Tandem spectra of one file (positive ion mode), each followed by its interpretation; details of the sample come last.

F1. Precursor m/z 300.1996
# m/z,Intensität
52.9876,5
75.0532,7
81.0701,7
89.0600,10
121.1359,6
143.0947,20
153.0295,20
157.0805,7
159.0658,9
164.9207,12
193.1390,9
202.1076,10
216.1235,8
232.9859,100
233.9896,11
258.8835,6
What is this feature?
Low-mass fragments fit 89.0600 C4H9O2+, 81.0701 C6H9+. Eluted at 150 s.

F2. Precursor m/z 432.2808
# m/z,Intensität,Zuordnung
73.0652,2,
87.0443,6,C4H7O2+
89.0598,100,C4H9O2+ from *CCOCCO
90.0632,3,
131.0707,2,
133.0863,63,C6H13O3+ from *CCOCCOCCO
134.0897,3,
177.1126,12,C8H17O4+ from *CCOCCOCCOCCO
221.1387,2,
327.2020,2,
415.2527,8,
What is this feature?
Likely Nonaethylene glycol, OCCOCCOCCOCCOCCOCCOCCOCCOCCO (C18H38O10, [M+NH4]+). Eluted at 150 s.
Ranked candidates for C18H38O10 [M+NH4]+: Nonaethylene glycol, OCCOCCOCCOCCOCCOCCOCCOCCOCCO: 0.88; not listed: 0.12

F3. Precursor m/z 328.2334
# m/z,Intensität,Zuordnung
59.0496,29,C3H7O+
83.9879,4,
87.0441,7,C4H7O2+
89.0599,100,C4H9O2+
90.0635,5,
103.0755,19,C5H11O2+
116.1073,9,
133.0863,73,C6H13O3+ (loss of C8H21NO4)
147.1019,20,C7H15O3+ (loss of C7H19NO4)
177.1129,9,C8H17O4+ (loss of C6H17NO3)
191.1280,10,
209.1393,5,C9H21O5+ (loss of C5H13NO2)
217.8896,4,
220.0528,4,
269.1365,6,
311.2064,21,C14H31O7+ (loss of NH3)
312.2109,6,
322.0293,4,
324.8987,4,
What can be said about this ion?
Tentatively COCCOCCOCCOCCOCCOCCOC (C14H30O7, [M+NH4]+). Eluted at 152 s.
Ranked candidates for C14H30O7 [M+NH4]+: COCCOCCOCCOCCOCCOCCOC: 0.60; not listed: 0.40

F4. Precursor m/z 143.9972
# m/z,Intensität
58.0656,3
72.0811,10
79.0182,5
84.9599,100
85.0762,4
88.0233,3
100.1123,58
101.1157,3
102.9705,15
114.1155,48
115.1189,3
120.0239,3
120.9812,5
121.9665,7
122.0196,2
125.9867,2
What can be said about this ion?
No annotation. Eluted at 162 s.

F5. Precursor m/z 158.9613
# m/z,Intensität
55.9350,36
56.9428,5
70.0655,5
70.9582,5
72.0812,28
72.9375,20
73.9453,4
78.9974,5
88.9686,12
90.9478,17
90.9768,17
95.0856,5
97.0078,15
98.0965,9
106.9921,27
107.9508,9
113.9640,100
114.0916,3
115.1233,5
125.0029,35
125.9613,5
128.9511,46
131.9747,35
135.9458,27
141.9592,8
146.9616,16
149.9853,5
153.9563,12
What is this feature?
Likely inorganic or metal-containing ion. Eluted at 154 s.

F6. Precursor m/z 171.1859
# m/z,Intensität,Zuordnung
67.0547,4,
71.0495,5,
72.0448,2,
72.0812,8,C4H10N+ (loss of C6H13N)
83.0857,3,
84.9599,2,
86.0966,5,C5H12N+ (loss of C5H11N)
88.9528,14,
89.0710,3,
89.9400,2,
93.0699,2,
100.1122,100,C6H14N+ (loss of C4H9N)
101.1156,7,
106.9633,3,
107.0857,2,
109.1014,7,
111.0807,3,
113.1075,7,C6H13N2+ (loss of C4H10)
125.0965,3,
128.1437,6,C8H18N+ (loss of C2H5N)
130.9668,9,
142.1468,27,
143.1500,2,
148.9773,13,
149.9411,2,
171.1858,7,C10H23N2+ precursor
Identity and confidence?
C10H23N2+; most likely C10H22N2 as [M+H]+. No structure assigned. Eluted at 156 s.
Ranked candidates for C10H22N2 [M+H]+: N,N,N',N'-tetraethylethene-1,2-diamine, CCN(C=CN(CC)CC)CC: 0.17; not listed: 0.83

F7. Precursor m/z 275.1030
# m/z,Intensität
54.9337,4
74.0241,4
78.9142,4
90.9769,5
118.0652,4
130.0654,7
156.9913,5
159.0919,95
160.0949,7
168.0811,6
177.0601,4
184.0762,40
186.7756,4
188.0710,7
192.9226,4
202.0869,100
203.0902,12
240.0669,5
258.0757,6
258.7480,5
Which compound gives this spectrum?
Candidate ion formulas, none certain: C14H15N2O4+ 0.94. Top candidate: [M+H]+ of C14H14N2O4. If C14H15N2O4+: assigned ions: 258.0757 C14H12NO4+, 240.0669 C14H10NO3+, 202.0869 C12H12NO2+, 188.0710 C11H10NO2+, 184.0762 C12H10NO+, 168.0811 C12H10N+, 159.0919 C10H11N2+, 130.0654 C9H8N+, 118.0652 C8H8N+, 74.0241 C2H4NO2+. Eluted at 150 s.

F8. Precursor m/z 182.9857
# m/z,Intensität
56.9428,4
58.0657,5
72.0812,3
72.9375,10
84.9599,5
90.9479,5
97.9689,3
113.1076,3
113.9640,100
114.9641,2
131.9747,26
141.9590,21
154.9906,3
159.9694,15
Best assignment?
Likely inorganic or metal-containing ion. Eluted at 163 s.

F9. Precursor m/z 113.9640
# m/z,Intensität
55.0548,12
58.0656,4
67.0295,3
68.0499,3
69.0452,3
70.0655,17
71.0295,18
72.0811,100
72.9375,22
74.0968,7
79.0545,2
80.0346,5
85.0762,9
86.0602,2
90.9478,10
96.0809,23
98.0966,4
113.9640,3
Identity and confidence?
No annotation. Eluted at 154 s.

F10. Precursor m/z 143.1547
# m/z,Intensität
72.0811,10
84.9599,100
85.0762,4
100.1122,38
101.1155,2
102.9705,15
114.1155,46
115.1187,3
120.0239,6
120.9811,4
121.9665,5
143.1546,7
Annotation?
C8H19N2+; most likely C8H18N2 as [M+H]+. No structure assigned. Some main peaks are unassigned, so the spectrum may be mixed. Eluted at 152 s.

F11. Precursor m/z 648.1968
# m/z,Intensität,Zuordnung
91.8900,3,
91.8925,4,
131.0495,8,C9H7O+
137.0601,98,C8H9O2+
138.0634,9,
145.0596,3,
145.0650,17,C10H9O+
162.0675,4,
163.0755,43,C10H11O2+
164.0791,6,
177.0914,100,C11H13O2+
178.0949,13,
179.0707,12,C10H11O3+
189.0917,4,
207.1019,9,C12H15O3+
208.7705,2,
215.1073,3,
357.1698,17,C21H25O5+
358.1738,4,
419.0359,2,
437.1265,2,
598.9573,2,
Identity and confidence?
Tentative composition C27H38NO15S+. Eluted at 170 s.

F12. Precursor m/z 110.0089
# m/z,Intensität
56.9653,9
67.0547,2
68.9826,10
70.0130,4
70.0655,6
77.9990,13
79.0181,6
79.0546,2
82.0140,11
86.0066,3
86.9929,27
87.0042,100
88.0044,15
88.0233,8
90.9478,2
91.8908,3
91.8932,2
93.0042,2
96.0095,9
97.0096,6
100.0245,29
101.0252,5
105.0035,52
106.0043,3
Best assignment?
Probably not a sample metabolite as such: magnesium adduct ion, MgC3H4NO2+. Eluted at 158 s.

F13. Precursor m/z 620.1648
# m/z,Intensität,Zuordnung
91.8916,8,
123.0444,47,C7H7O2+
127.8497,4,
131.0496,14,C9H7O+
137.9768,3,
149.0600,66,C9H9O2+
150.0636,8,
155.8492,4,
163.0756,100,C10H11O2+
164.0794,9,
165.0549,22,C9H9O3+
193.0863,6,C11H13O3+
203.0020,7,C7H7O5S+
218.9106,4,
248.7243,4,
250.7560,3,
281.0476,4,
325.9566,4,
329.1386,25,C19H21O5+
330.1424,7,
337.3793,4,
358.9417,3,
409.0974,8,
459.9514,4,
462.9368,3,
557.1848,3,
What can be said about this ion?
Tentative composition C25H34NO15S+. Eluted at 170 s.

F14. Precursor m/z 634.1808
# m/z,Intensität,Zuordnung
114.8614,4,
123.0443,27,C7H7O2+
131.0495,16,C9H7O+
137.0600,57,C8H9O2+
145.0656,6,C10H9O+
149.0600,28,C9H9O2+
163.0755,100,C10H11O2+
164.0790,9,
165.0549,15,C9H9O3+
166.0824,5,
177.0913,15,C11H13O2+
192.9752,5,
243.0318,6,
343.1544,16,C20H23O5+
344.1583,5,
375.1099,5,
419.7535,5,
523.8170,5,
550.4971,5,
What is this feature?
Tentative composition C26H36NO15S+. Eluted at 169 s.

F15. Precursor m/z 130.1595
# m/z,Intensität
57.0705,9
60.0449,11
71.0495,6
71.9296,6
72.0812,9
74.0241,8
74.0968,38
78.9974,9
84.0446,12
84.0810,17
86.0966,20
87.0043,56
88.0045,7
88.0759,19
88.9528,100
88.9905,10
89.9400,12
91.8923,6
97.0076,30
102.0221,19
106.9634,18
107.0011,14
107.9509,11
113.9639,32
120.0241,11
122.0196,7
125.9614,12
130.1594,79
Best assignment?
Tentative composition C8H20N+. A better scan would help confirm this. Some main peaks are unassigned, so the spectrum may be mixed. Eluted at 169 s.

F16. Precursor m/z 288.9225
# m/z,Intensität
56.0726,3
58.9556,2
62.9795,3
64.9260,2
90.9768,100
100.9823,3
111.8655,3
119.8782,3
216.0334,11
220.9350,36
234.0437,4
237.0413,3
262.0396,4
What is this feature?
Likely inorganic or metal-containing ion. Eluted at 168 s.

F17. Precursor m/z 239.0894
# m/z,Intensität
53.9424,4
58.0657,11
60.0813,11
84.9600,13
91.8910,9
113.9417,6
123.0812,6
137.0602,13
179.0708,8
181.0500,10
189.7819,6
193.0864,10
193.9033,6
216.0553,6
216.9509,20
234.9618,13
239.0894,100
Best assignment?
Tentative composition C10H16NaO5+. This ion alone may not settle the call. Eluted at 164 s.

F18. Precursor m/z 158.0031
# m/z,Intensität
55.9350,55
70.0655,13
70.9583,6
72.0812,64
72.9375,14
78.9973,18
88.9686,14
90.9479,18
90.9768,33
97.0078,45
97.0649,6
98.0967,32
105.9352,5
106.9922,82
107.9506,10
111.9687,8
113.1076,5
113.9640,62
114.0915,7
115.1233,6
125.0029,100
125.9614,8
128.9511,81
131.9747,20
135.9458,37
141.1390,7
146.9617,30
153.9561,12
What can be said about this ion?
Likely inorganic or metal-containing ion. A better scan would help confirm this. Eluted at 163 s.

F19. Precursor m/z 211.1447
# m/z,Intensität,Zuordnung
58.0657,6,C3H8N+ (loss of C8H11NO2)
67.0265,3,
70.0655,61,C4H8N+ (loss of C7H11NO2)
80.9482,10,
83.8978,4,
84.9413,4,
84.9597,4,
86.0967,9,C5H12N+ (loss of C6H7NO2)
96.0809,7,C6H10N+ (loss of C5H9NO2)
114.0917,6,C6H12NO+ (loss of C5H7NO)
139.9868,4,
141.1392,9,C8H17N2+ (loss of C3H2O2)
151.0391,4,
167.1546,5,C10H19N2+ (loss of CO2)
173.1392,4,
181.9028,4,
183.1496,11,C10H19N2O+ (loss of CO)
186.9805,3,
211.1445,100,C11H19N2O2+ precursor
Annotation?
[M+H]+ of C11H18N2O2; a weak lead is Cyclo(proline-leucine), CC(C)CC1NC(=O)C2CCCN2C1=O or something close to it. Eluted at 151 s.
Ranked candidates for C11H18N2O2 [M+H]+: Cyclo(proline-leucine), CC(C)CC1NC(=O)C2CCCN2C1=O: 0.47; not listed: 0.53

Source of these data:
Organism or sample type: Homo sapiens
MS platform: Q Exactive
Run details: material: serum
Title: U19 T1000 Serum Untargeted Metabolomics
Keywords: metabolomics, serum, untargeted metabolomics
